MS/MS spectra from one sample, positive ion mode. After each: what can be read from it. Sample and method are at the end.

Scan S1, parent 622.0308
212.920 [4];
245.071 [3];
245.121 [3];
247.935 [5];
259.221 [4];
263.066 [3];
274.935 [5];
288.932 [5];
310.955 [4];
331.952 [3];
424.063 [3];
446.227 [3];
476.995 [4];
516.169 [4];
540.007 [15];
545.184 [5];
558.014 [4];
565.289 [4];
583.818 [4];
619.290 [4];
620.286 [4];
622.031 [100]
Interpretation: Neutral losses: CH2O2 + H2O to 558.014. No formula scored well. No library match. It comes off at 165 s.

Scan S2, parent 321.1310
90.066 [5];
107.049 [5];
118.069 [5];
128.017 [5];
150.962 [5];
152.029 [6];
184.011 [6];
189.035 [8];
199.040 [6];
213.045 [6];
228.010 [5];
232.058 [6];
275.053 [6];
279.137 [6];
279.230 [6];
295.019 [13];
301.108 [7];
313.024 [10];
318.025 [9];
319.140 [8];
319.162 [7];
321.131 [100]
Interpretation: Ion formula C15H22NaO6+; adduct and structure open. This ion alone may not settle the call. It comes off at 247 s.

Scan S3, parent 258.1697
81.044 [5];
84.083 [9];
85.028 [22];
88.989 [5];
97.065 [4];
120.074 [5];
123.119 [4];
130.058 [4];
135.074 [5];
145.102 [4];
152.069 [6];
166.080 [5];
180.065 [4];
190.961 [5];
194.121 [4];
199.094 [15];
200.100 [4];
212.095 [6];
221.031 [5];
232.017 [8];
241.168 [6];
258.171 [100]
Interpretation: Best ion formula, uncertain: C13H24NO4+. A better scan would help confirm this. It comes off at 206 s.

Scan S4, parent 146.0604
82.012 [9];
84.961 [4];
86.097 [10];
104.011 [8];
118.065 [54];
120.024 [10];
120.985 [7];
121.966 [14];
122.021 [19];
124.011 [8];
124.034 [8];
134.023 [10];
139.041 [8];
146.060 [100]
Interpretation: Ion formula C9H8NO+; adduct and structure open. It comes off at 240 s.

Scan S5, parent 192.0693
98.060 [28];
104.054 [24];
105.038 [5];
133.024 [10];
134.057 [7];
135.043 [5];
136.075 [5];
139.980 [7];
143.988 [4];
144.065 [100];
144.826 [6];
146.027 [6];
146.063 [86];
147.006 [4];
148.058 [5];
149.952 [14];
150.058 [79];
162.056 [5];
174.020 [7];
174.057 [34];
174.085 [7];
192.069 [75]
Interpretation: Likely N-acetyl-dl-methionine, CSCCC(NC(C)=O)C(=O)O (C7H13NO3S, [M+H]+). Likely class: Carboxylic acids and derivatives. It comes off at 156 s.
Peak formulas, by exact mass: 98.060: C5H8NO+ | 104.054: C4H10NS+ | 105.038: C4H9OS+ | 144.065: C6H10NO3+ | 146.027: C5H8NO2S+ | 146.063: C6H12NOS+ | 150.058: C5H12NO2S+ | 192.069: C7H14NO3S+ precursor
Chance of each structure for C7H13NO3S [M+H]+: 0.89 N-acetyl-dl-methionine, CSCCC(NC(C)=O)C(=O)O | 0.11 something else

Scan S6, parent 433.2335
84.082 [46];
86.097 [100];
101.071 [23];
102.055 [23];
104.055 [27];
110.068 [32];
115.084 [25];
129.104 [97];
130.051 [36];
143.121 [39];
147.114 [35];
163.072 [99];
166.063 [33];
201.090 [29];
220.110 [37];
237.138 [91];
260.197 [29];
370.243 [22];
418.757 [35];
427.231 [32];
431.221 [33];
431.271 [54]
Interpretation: Small ions: 130.051 C5H8NO3+, 102.055 C4H8NO2+, 101.071 C4H9N2O+, 86.097 C5H12N+, 84.082 C5H10N+. Possible markers: 86.097 (leucine or isoleucine immonium), 84.082 (lysine or pipecolate immonium). No formula scored well. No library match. It comes off at 210 s.

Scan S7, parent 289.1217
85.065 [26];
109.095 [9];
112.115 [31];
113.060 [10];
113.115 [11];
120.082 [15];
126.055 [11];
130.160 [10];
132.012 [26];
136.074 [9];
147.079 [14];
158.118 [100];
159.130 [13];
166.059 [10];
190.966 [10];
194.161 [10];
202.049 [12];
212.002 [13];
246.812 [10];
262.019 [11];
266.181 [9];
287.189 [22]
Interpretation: Small ions: 130.160 C8H20N+, 120.082 C8H10N+. No formula scored well. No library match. It comes off at 183 s.

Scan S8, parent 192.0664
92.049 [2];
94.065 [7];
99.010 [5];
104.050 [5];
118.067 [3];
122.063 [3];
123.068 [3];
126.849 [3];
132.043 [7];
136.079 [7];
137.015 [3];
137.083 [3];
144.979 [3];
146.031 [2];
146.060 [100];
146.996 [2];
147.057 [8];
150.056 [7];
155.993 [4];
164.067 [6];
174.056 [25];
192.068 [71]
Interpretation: Likely formula C10H9NO3 ([M+H]+, ion C10H10NO3+). A better scan would help confirm this. It comes off at 259 s.
Peak formulas, by exact mass: 94.065: C6H8N+ | 104.050: C7H6N+ | 146.060: C9H8NO+ | 150.056: C8H8NO2+ | 174.056: C10H8NO2+ | 192.068: C10H10NO3+ precursor

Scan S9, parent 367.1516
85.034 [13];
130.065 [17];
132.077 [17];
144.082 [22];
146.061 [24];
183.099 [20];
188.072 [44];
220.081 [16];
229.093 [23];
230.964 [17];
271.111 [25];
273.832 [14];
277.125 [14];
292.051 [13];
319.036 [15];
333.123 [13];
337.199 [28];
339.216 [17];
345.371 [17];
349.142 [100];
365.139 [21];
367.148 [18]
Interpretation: Best ion formula, uncertain: C17H23N2O7+. It comes off at 135 s.
Peak formulas, by exact mass: 130.065: C9H8N+ | 144.082: C10H10N+ | 146.061: C9H8NO+ | 183.099: C5H15N2O5+ | 188.072: C11H10NO2+ | 271.111: C15H15N2O3+ | 349.142: C17H21N2O6+ | 367.148: C17H23N2O7+ precursor
Chance of each structure for C17H22N2O7 [M+H]+: 0.21 N-(1-Deoxy-1-fructosyl)tryptophan, O=C(O)C(Cc1c[nH]c2ccccc12)NCC1(O)OC(CO)C(O)C1O | 0.14 O=C(O)C(Cc1c[nH]c2ccccc12)NCC(=O)C(O)C(O)C(O)CO | 0.05 O=C(O)C(Cc1c[nH]c2ccccc12)NCC1(O)OCC(O)C(O)C1O | 0.03 O=C(O)C(Cc1c[nH]c2ccccc12)NC1(CO)OC(CO)C(O)C1O | 0.57 something else

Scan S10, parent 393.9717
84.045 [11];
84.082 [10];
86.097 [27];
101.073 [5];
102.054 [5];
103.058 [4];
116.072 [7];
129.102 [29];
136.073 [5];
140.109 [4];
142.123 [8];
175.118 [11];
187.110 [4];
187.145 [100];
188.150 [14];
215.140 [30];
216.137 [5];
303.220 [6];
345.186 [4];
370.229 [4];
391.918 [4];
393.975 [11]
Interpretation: Small ions: 116.072 C5H10NO2+, 101.073 C4H9N2O+, 86.097 C5H12N+, 84.082 C5H10N+, 84.045 C4H6NO+. Possible markers: 86.097 (leucine or isoleucine immonium). No formula scored well. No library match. It comes off at 199 s.

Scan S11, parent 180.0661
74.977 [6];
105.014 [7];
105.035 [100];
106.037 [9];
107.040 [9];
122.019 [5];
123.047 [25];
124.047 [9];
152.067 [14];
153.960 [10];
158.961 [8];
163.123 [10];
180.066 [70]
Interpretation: Best ion formula, uncertain: C9H10NO3+. Likely class: Benzene and substituted derivatives. It comes off at 169 s.
Peak formulas, by exact mass: 105.035: C7H5O+ | 180.066: C9H10NO3+ precursor

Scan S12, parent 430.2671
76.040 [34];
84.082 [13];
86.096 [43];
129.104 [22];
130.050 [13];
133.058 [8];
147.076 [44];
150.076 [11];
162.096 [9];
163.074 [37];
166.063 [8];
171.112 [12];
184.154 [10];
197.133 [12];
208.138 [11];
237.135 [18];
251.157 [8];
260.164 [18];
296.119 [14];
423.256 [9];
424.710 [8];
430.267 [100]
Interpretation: Small ions: 129.104 C6H13N2O+, 86.096 C5H12N+, 84.082 C5H10N+, 76.040 C2H6NO2+. Possible markers: 86.096 (leucine or isoleucine immonium), 84.082 (lysine or pipecolate immonium). No formula scored well. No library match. It comes off at 209 s.

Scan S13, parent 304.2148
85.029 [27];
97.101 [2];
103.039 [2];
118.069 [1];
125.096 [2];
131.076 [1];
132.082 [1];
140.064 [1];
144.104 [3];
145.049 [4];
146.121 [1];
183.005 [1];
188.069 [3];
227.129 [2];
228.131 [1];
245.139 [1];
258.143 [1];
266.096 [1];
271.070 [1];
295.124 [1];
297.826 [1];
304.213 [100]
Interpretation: Likely the lipid CAR 8:0;O (C15H29NO5, [M+H]+). It comes off at 235 s.
Peak formulas, by exact mass: 85.029: C4H5O2+ | 97.101: C7H13+ | 103.039: C4H7O3+ | 125.096: C8H13O+ | 144.104: C7H14NO2+ | 227.129: C12H19O4+ | 304.213: C15H30NO5+ precursor

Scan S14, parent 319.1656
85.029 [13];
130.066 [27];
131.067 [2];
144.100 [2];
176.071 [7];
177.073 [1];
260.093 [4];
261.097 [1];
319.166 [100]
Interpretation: Tentatively C[N+](C)(C)CC(CC(=O)[O-])OC(=O)Cc1c[nH]c2ccccc12 (C17H22N2O4, [M+H]+). Likely class: Indoles and derivatives. It comes off at 221 s.
Peak formulas, by exact mass: 85.029: C4H5O2+ | 130.066: C9H8N+ | 176.071: C10H10NO2+ | 260.093: C14H14NO4+ | 319.166: C17H23N2O4+ precursor
Chance of each structure for C17H22N2O4 [M+H]+: 0.64 C[N+](C)(C)CC(CC(=O)[O-])OC(=O)Cc1c[nH]c2ccccc12 | 0.36 something else

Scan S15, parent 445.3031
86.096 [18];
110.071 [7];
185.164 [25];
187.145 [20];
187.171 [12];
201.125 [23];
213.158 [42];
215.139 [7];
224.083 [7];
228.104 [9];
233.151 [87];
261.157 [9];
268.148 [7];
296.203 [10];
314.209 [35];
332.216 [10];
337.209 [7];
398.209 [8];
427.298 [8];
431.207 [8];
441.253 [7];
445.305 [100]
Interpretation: Best ion formula, uncertain: C21H41N4O6+. It comes off at 241 s.
Peak formulas, by exact mass: 86.096: C5H12N+ | 110.071: C5H8N3+ | 187.145: C9H19N2O2+ | 187.171: C11H23O2+ | 201.125: C9H17N2O3+ | 215.139: C10H19N2O3+ | 224.083: C13H10N3O+ | 228.104: C14H14NO2+ | 233.151: C10H21N2O4+ | 261.157: C10H21N4O4+ | 296.203: C20H26NO+ | 314.209: C15H28N3O4+ | 337.209: C13H29N4O6+ | 445.305: C21H41N4O6+ precursor

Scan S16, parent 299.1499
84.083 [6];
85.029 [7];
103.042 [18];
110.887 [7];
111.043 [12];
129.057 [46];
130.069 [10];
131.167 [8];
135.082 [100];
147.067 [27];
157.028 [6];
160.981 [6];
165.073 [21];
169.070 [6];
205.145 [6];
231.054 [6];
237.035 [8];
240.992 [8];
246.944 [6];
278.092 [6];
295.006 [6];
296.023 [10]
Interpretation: Best ion formula, uncertain: C15H23O6+. It comes off at 246 s.
Peak formulas, by exact mass: 85.029: C4H5O2+ | 135.082: C9H11O+ | 147.067: C6H11O4+ | 169.070: C5H13O6+

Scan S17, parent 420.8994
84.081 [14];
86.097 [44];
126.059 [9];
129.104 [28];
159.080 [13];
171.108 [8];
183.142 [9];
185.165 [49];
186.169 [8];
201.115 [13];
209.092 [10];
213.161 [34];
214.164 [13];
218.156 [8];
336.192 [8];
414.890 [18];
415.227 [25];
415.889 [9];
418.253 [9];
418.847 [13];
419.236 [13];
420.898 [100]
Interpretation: Small ions: 129.104 C6H13N2O+, 86.097 C5H12N+, 84.081 C5H10N+. Possible markers: 86.097 (leucine or isoleucine immonium), 84.081 (lysine or pipecolate immonium). No formula scored well. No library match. It comes off at 196 s.

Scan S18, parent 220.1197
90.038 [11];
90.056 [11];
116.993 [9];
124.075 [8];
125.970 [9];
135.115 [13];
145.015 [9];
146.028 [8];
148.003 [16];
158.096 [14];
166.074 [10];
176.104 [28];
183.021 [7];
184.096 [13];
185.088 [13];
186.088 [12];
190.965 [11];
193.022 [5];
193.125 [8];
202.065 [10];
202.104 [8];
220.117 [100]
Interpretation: Ion formula C9H18NO5+; adduct and structure open. A better scan would help confirm this. It comes off at 128 s.

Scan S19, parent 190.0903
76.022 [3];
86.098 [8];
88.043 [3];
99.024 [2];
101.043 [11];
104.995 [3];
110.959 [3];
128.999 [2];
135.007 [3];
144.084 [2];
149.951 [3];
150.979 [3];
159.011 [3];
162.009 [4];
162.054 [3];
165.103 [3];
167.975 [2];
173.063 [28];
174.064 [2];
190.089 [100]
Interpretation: Likely formula C8H15NO2S ([M+H]+, ion C8H16NO2S+). It comes off at 186 s.
Peak formulas, by exact mass: 76.022: C2H6NS+ | 86.098: C5H12N+ | 101.043: C5H9S+ | 144.084: C7H14NS+ | 173.063: C8H13O2S+ | 190.089: C8H16NO2S+ precursor

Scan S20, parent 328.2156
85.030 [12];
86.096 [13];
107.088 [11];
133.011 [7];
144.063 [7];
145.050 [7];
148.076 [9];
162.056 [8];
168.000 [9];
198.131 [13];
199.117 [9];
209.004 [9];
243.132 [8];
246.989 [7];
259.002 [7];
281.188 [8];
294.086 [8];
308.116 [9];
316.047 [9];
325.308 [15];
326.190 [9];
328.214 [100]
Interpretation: Best ion formula, uncertain: C17H30NO5+. This spectrum alone may not be enough to confirm it. It comes off at 260 s.

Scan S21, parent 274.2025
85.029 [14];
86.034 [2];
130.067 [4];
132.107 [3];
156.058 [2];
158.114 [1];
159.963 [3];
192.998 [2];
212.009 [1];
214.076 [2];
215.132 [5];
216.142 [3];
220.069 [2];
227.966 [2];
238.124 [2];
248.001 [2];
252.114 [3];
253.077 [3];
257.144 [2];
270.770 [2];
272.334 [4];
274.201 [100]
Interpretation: Best ion formula, uncertain: C14H28NO4+. A better scan would help confirm this. It comes off at 260 s.

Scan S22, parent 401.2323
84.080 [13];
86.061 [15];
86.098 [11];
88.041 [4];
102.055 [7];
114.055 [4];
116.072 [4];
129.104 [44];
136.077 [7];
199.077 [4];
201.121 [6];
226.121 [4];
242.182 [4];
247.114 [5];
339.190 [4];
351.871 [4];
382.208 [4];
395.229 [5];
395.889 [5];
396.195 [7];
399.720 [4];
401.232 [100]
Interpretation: Small ions: 136.077 C8H10NO+, 129.104 C6H13N2O+, 116.072 C5H10NO2+, 114.055 C5H8NO2+, 102.055 C4H8NO2+, 88.041 C3H6NO2+, 86.098 C5H12N+, 86.061 C4H8NO+, 84.080 C5H10N+. Possible markers: 136.077 (tyrosine immonium), 86.098 (leucine or isoleucine immonium), 84.080 (lysine or pipecolate immonium). No formula scored well. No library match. It comes off at 205 s.

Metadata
Species: Mus musculus
Acquired on: Bruker impact HD (Q-TOF)
Run details: time: embryonic day 17.5; material: placenta
Data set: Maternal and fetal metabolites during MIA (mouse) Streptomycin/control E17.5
